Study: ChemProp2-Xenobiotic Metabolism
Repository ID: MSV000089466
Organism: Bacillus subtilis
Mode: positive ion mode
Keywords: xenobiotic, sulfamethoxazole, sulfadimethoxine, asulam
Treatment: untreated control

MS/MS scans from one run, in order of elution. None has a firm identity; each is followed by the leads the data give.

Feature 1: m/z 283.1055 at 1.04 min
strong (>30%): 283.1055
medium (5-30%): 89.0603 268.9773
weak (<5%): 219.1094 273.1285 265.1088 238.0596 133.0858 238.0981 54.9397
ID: [M+Na]+ of C14H16N2O3; a weak lead is cyclo(tyrosyl-prolyl), O=C1NC(Cc2ccc(O)cc2)C(=O)N2CCCC12 or something close to it.

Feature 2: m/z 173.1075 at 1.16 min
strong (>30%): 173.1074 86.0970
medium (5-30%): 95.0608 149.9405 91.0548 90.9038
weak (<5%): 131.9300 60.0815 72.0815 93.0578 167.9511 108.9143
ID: The ion is C11H13N2+.

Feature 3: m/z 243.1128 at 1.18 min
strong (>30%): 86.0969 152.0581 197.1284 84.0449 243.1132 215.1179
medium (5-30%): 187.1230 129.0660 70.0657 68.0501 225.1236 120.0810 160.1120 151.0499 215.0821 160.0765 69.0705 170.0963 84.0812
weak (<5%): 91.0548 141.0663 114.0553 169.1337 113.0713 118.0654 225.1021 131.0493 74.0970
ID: The ion is C14H15N2O2+.
Assigned peaks: 68.0501 C4H6N+; 69.0705 C5H9+; 70.0657 C4H8N+; 84.0449 C4H6NO+; 84.0812 C5H10N+; 91.0548 C7H7+; 120.0810 C8H10N+; 129.0660 C5H9N2O2+; 151.0499 C7H7N2O2+ (C7H8 lost); 152.0581 C7H8N2O2+•; 160.0765 C10H10NO+ (C4H5NO lost); 160.1120 C11H14N+ (C3HNO2 lost); 170.0963 C12H12N+ (C2H3NO2 lost); 187.1230 C12H15N2+ (C2O2 lost); 215.0821 C12H11N2O2+ (C2H4 lost); 215.1179 C13H15N2O+ (CO lost); 243.1132 C14H15N2O2+ (precursor)
Possible structures (probability): cyclo(6,7-en-Pro-Phe), O=C1NC(Cc2ccccc2)C(=O)N2CCC=C12 as [M+H]+ 16%; cyclo(-L-Phe-D-6-Hyp), O=C1C(Cc2ccccc2)N=C(O)C2(O)CCCN12 as [M+H-H2O]+ 5%; not listed 79%

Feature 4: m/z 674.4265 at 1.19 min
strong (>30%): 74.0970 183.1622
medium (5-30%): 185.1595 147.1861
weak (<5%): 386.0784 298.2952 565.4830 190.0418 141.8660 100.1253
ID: Formula candidates: C38H60NO9+ (score 0.37, explains 61%). By mass alone: 74.0970 C4H12N+.

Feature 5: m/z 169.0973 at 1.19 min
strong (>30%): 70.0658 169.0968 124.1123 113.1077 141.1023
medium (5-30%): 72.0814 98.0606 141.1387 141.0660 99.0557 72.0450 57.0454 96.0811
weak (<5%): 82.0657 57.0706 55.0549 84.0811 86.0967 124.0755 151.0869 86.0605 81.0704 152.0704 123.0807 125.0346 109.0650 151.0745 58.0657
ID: [M+H]+ of C8H12N2O2; best candidate, uncertain: Cyclo(-Ala-Pro), CC1N=C(O)C2CCCN2C1=O.
Assigned peaks: 57.0454 C2H5N2+; 57.0706 C4H9+; 70.0658 C4H8N+ (C4H5NO2 lost); 72.0450 C3H6NO+ (C5H7NO lost); 72.0814 C4H10N+ (C4H3NO2 lost); 82.0657 C5H8N+ (C3H5NO2 lost); 96.0811 C6H10N+ (C2H3NO2 lost); 98.0606 C5H8NO+ (C3H5NO lost); 99.0557 C4H7N2O+ (C4H6O lost); 113.1077 C6H13N2+ (C2O2 lost); 141.0660 C6H9N2O2+ (C2H4 lost); 141.1023 C7H13N2O+ (CO lost); 169.0968 C8H13N2O2+ (precursor)
Possible structures for C8H12N2O2 [M+H]+ (probability): Cyclo(-Ala-Pro), CC1N=C(O)C2CCCN2C1=O 64%; 3-methyl-6-propan-2-ylidenepiperazine-2,5-dione, CC(C)=C1NC(=O)C(C)NC1=O 3%; not listed 33%

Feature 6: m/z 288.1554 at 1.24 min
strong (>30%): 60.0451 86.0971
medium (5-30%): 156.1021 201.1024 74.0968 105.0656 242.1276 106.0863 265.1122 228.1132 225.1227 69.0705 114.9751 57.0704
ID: Tentative composition C12H22N3O5+.
Assigned peaks: 57.0704 C4H9+; 60.0451 C2H6NO+; 69.0705 C5H9+; 74.0968 C4H12N+; 86.0971 C5H12N+; 105.0656 C3H9N2O2+; 106.0863 C4H12NO2+; 156.1021 C8H14NO2+

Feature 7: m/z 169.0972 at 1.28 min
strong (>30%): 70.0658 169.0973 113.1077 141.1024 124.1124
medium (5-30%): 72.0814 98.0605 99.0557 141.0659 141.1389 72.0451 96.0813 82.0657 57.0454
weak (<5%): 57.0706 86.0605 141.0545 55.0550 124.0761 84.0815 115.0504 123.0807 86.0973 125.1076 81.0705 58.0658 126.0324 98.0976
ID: [M+H]+ of C8H12N2O2; best candidate, uncertain: Cyclo(-Ala-Pro), CC1N=C(O)C2CCCN2C1=O.
Assigned peaks: 57.0454 C2H5N2+; 57.0706 C4H9+; 70.0658 C4H8N+ (C4H5NO2 lost); 72.0451 C3H6NO+ (C5H7NO lost); 72.0814 C4H10N+ (C4H3NO2 lost); 82.0657 C5H8N+ (C3H5NO2 lost); 96.0813 C6H10N+ (C2H3NO2 lost); 98.0605 C5H8NO+ (C3H5NO lost); 99.0557 C4H7N2O+ (C4H6O lost); 113.1077 C6H13N2+ (C2O2 lost); 141.0659 C6H9N2O2+ (C2H4 lost); 141.1024 C7H13N2O+ (CO lost); 169.0973 C8H13N2O2+ (precursor)
Possible structures for C8H12N2O2 [M+H]+ (probability): Cyclo(-Ala-Pro), CC1N=C(O)C2CCCN2C1=O 64%; 3-methyl-6-propan-2-ylidenepiperazine-2,5-dione, CC(C)=C1NC(=O)C(C)NC1=O 3%; not listed 33%

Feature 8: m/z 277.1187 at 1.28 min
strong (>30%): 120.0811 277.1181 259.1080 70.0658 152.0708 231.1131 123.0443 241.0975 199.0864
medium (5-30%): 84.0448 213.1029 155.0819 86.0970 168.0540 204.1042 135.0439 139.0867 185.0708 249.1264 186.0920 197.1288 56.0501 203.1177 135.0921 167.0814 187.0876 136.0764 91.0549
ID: [M+H]+ of C14H16N2O4; a weak lead is JS-3, O=C1NC(Cc2ccc(O)c(O)c2)C(=O)N2CCCC12 or something close to it. Class: Carboxylic acids and derivatives.
Assigned peaks: 56.0501 C3H6N+; 70.0658 C4H8N+; 84.0448 C4H6NO+; 86.0970 C5H12N+; 91.0549 C7H7+; 120.0811 C8H10N+; 123.0443 C7H7O2+; 135.0439 C8H7O2+; 135.0921 C8H11N2+; 136.0764 C8H10NO+; 139.0867 C7H11N2O+; 152.0708 C8H10NO2+; 155.0819 C7H11N2O2+; 167.0814 C8H11N2O2+; 168.0540 C7H8N2O3+•; 185.0708 C11H9N2O+ (C3H8O3 lost); 186.0920 C12H12NO+ (C2H5NO3 lost); 187.0876 C11H11N2O+ (C3H6O3 lost); 199.0864 C12H11N2O+ (C2H6O3 lost); 203.1177 C12H15N2O+ (C2H2O3 lost); 213.1029 C13H13N2O+ (CH2O2 + H2O lost); 231.1131 C13H15N2O2+ (CH2O2 lost); 241.0975 C14H13N2O2+ (2 H2O lost); 259.1080 C14H15N2O3+ (H2O lost); 277.1181 C14H17N2O4+ (precursor)
Possible structures for C14H16N2O4 [M+H]+ (probability): JS-3, O=C1NC(Cc2ccc(O)c(O)c2)C(=O)N2CCCC12 29%; not listed 71%

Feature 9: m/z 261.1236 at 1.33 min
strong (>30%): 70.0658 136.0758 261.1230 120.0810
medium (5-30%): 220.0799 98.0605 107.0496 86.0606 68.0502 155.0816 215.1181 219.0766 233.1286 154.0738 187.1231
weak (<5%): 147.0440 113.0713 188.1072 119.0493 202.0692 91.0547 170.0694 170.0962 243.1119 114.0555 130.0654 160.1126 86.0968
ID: Likely cyclo(tyrosyl-prolyl), O=C1NC(Cc2ccc(O)cc2)C(=O)N2CCCC12 or a close isomer (C14H16N2O3, [M+H]+). Class: Carboxylic acids and derivatives.
Assigned peaks: 68.0502 C4H6N+; 70.0658 C4H8N+; 86.0606 C4H8NO+; 98.0605 C5H8NO+; 107.0496 C7H7O+; 120.0810 C8H10N+; 136.0758 C8H10NO+; 155.0816 C7H11N2O2+; 187.1231 C12H15N2+ (C2H2O3 lost); 215.1181 C13H15N2O+ (CH2O2 lost); 219.0766 C11H11N2O3+ (C3H6 lost); 233.1286 C13H17N2O2+ (CO lost); 261.1230 C14H17N2O3+ (precursor)
Possible structures for C14H16N2O3 [M+H]+ (probability): cyclo(tyrosyl-prolyl), O=C1NC(Cc2ccc(O)cc2)C(=O)N2CCCC12 84%; not listed 16%

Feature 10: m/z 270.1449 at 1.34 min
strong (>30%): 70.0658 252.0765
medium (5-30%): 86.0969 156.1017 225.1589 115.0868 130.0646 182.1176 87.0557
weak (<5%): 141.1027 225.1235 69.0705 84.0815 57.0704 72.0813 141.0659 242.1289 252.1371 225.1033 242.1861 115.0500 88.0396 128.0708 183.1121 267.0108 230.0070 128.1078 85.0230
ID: Tentative composition C12H20N3O4+.
Assigned peaks: 70.0658 C4H8N+; 86.0969 C5H12N+; 87.0557 C3H7N2O+; 115.0868 C5H11N2O+; 130.0646 C9H8N+; 141.1027 C7H13N2O+; 156.1017 C8H14NO2+; 182.1176 C10H16NO2+ (C2H4N2O2 lost); 225.1235 C11H17N2O3+ (CH3NO lost)

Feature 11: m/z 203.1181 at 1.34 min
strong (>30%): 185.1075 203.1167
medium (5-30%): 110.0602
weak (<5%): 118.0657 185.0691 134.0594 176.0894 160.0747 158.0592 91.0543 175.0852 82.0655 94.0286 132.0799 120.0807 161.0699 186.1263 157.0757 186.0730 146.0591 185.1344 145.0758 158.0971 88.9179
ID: Formula candidates: C12H15N2O+ (score 0.97, explains 52%). The first would be C12H14N2O as [M+H]+. If C12H15N2O+: fragments: 185.1075 C12H13N2+, 118.0657 C8H8N+, 110.0602 C6H8NO+. Mass differences fit H2O to 185.1075.

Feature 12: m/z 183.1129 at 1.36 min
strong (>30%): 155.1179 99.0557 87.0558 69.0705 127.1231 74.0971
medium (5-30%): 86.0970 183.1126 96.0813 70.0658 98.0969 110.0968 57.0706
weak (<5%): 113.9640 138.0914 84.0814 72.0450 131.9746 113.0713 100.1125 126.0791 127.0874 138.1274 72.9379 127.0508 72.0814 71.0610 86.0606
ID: Tentative composition C9H15N2O2+.
Assigned peaks: 57.0706 C4H9+; 69.0705 C5H9+; 70.0658 C4H8N+; 74.0971 C4H12N+; 86.0970 C5H12N+ (C4H3NO2 lost); 87.0558 C3H7N2O+ (C6H8O lost); 96.0813 C6H10N+ (C3H5NO2 lost); 98.0969 C6H12N+ (C3H3NO2 lost); 99.0557 C4H7N2O+ (C5H8O lost); 110.0968 C7H12N+ (C2H3NO2 lost); 127.1231 C7H15N2+ (C2O2 lost); 155.1179 C8H15N2O+ (CO lost); 183.1126 C9H15N2O2+ (precursor)
Possible structures for C9H14N2O2 [M+H]+ (probability): Cyclo-(dehydroAla-Ile), C=C1NC(=O)C(C(C)CC)NC1=O 8%; Cyclo(dehydroala-Leu), C=C1NC(=O)C(CC(C)C)NC1=O 5%; not listed 87%

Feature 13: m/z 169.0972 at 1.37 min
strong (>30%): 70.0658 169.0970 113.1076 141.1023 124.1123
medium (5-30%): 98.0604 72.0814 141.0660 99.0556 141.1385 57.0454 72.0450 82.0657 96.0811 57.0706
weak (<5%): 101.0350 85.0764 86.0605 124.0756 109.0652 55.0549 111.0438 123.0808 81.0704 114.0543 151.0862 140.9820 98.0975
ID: [M+H]+ of C8H12N2O2; best candidate, uncertain: Cyclo(-Ala-Pro), CC1N=C(O)C2CCCN2C1=O.
Assigned peaks: 57.0454 C2H5N2+; 57.0706 C4H9+; 70.0658 C4H8N+ (C4H5NO2 lost); 72.0450 C3H6NO+ (C5H7NO lost); 72.0814 C4H10N+ (C4H3NO2 lost); 82.0657 C5H8N+ (C3H5NO2 lost); 96.0811 C6H10N+ (C2H3NO2 lost); 98.0604 C5H8NO+ (C3H5NO lost); 99.0556 C4H7N2O+ (C4H6O lost); 101.0350 C3H5N2O2+ (C5H8 lost); 113.1076 C6H13N2+ (C2O2 lost); 141.0660 C6H9N2O2+ (C2H4 lost); 141.1023 C7H13N2O+ (CO lost); 169.0970 C8H13N2O2+ (precursor)
Possible structures for C8H12N2O2 [M+H]+ (probability): Cyclo(-Ala-Pro), CC1N=C(O)C2CCCN2C1=O 64%; 3-methyl-6-propan-2-ylidenepiperazine-2,5-dione, CC(C)=C1NC(=O)C(C)NC1=O 3%; not listed 33%

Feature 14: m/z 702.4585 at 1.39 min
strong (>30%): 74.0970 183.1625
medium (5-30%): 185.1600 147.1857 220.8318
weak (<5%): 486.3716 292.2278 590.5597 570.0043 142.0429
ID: Formula candidates: C40H64NO9+ (score 0.42, explains 59%). By mass alone: 74.0970 C4H12N+.

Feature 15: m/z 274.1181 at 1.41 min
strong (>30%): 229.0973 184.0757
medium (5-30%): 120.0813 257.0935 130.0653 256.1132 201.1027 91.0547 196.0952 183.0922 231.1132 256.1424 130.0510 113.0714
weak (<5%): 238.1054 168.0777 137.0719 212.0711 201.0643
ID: Reads as metal adduct ion.

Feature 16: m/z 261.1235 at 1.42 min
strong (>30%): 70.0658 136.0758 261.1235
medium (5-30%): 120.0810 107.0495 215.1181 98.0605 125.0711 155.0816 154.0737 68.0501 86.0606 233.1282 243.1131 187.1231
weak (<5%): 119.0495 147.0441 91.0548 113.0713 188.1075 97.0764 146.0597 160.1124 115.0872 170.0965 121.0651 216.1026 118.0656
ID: Likely cyclo(tyrosyl-prolyl), O=C1NC(Cc2ccc(O)cc2)C(=O)N2CCCC12 or a close isomer (C14H16N2O3, [M+H]+). Class: Carboxylic acids and derivatives.
Assigned peaks: 68.0501 C4H6N+; 70.0658 C4H8N+; 86.0606 C4H8NO+; 91.0548 C7H7+; 98.0605 C5H8NO+; 107.0495 C7H7O+; 113.0713 C5H9N2O+; 119.0495 C8H7O+; 120.0810 C8H10N+; 125.0711 C6H9N2O+; 136.0758 C8H10NO+; 147.0441 C9H7O2+; 154.0737 C7H10N2O2+•; 155.0816 C7H11N2O2+; 187.1231 C12H15N2+ (C2H2O3 lost); 215.1181 C13H15N2O+ (CH2O2 lost); 233.1282 C13H17N2O2+ (CO lost); 243.1131 C14H15N2O2+ (H2O lost); 261.1235 C14H17N2O3+ (precursor)
Possible structures for C14H16N2O3 [M+H]+ (probability): cyclo(tyrosyl-prolyl), O=C1NC(Cc2ccc(O)cc2)C(=O)N2CCCC12 84%; not listed 16%

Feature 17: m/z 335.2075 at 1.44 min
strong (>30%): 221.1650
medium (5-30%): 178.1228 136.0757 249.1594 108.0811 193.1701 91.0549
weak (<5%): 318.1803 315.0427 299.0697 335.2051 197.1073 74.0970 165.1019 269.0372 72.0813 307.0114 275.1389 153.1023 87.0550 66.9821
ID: Tentative composition C17H27N4O3+.
Assigned peaks: 91.0549 C7H7+; 108.0811 C7H10N+; 136.0757 C8H10NO+; 178.1228 C11H16NO+; 193.1701 C12H21N2+; 221.1650 C13H21N2O+; 249.1594 C14H21N2O2+ (C3H6N2O lost); 335.2051 C17H27N4O3+ (precursor)

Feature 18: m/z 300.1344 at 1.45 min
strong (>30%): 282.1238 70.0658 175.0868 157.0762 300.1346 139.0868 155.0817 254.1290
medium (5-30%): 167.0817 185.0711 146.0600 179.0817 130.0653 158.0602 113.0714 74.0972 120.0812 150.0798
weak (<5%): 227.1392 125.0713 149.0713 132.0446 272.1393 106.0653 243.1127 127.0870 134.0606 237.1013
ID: [M+H]+ of C16H17N3O3; a weak lead is O=C1C2CC3(O)c4ccccc4NC3N2C(=O)C2CCCN12 or something close to it. Class: Indoles and derivatives.
Assigned peaks: 70.0658 C4H8N+; 74.0972 C4H12N+; 113.0714 C5H9N2O+; 120.0812 C8H10N+; 130.0653 C9H8N+; 139.0868 C7H11N2O+; 146.0600 C9H8NO+; 155.0817 C7H11N2O2+; 157.0762 C10H9N2+; 158.0602 C10H8NO+; 167.0817 C8H11N2O2+; 175.0868 C10H11N2O+; 179.0817 C9H11N2O2+; 185.0711 C11H9N2O+; 254.1290 C15H16N3O+ (CH2O2 lost); 282.1238 C16H16N3O2+ (H2O lost); 300.1346 C16H18N3O3+ (precursor)
Possible structures for C16H17N3O3 [M+H]+ (probability): O=C1C2CC3(O)c4ccccc4NC3N2C(=O)C2CCCN12 53%; not listed 47%

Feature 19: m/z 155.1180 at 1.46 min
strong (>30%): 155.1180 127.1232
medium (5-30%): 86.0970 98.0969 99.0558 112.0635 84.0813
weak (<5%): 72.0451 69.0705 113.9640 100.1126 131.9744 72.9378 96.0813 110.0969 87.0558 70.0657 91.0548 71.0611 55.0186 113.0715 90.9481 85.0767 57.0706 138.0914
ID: Likely formula C8H14N2O ([M+H]+, ion C8H15N2O+).
Assigned peaks: 55.0186 C3H3O+; 69.0705 C5H9+ (C3H6N2O lost); 70.0657 C4H8N+ (C4H7NO lost); 71.0611 C3H7N2+ (C5H8O lost); 72.0451 C3H6NO+ (C5H9N lost); 84.0813 C5H10N+ (C3H5NO lost); 86.0970 C5H12N+ (C3H3NO lost); 87.0558 C3H7N2O+ (C5H8 lost); 91.0548 C7H7+ (CH8N2O lost); 96.0813 C6H10N+ (C2H5NO lost); 98.0969 C6H12N+ (C2H3NO lost); 99.0558 C4H7N2O+ (C4H8 lost); 100.1126 C6H14N+ (C2HNO lost); 110.0969 C7H12N+ (CH3NO lost); 127.1232 C7H15N2+ (CO lost); 155.1180 C8H15N2O+ (precursor)
